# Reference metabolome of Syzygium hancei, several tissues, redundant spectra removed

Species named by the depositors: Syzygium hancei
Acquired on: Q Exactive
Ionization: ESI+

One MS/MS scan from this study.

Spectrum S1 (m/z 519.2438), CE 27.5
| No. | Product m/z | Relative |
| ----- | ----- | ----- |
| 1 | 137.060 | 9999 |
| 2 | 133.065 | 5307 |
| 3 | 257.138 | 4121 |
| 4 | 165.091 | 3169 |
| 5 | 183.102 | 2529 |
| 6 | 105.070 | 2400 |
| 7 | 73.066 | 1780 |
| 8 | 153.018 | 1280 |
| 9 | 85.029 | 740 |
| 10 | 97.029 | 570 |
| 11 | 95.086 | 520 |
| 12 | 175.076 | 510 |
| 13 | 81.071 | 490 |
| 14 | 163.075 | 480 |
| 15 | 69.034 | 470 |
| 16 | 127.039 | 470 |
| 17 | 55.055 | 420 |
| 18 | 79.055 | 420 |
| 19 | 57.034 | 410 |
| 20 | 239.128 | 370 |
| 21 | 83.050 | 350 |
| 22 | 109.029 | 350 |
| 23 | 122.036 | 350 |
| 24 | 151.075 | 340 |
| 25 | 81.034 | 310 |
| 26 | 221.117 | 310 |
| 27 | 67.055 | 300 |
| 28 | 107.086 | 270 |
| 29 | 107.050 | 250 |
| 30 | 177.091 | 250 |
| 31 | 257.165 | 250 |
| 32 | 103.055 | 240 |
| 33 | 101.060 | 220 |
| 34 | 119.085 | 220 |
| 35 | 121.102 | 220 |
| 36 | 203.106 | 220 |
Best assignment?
Tentative composition C24H39O12+. Estimated probability 0.84.
Peak assignments: 55.055: C4H7+ | 57.034: C3H5O+ | 69.034: C4H5O+ | 73.066: C4H9O+ | 79.055: C6H7+ | 81.071: C6H9+ | 85.029: C4H5O2+ | 95.086: C7H11+ | 97.029: C5H5O2+ | 105.070: C8H9+ | 127.039: C6H7O3+ | 133.065: C9H9O+ | 137.060: C8H9O2+ | 153.018: C7H5O4+ | 163.075: C10H11O2+ | 165.091: C10H13O2+ | 175.076: C11H11O2+ | 183.102: C10H15O3+ | 257.138: C13H21O5+
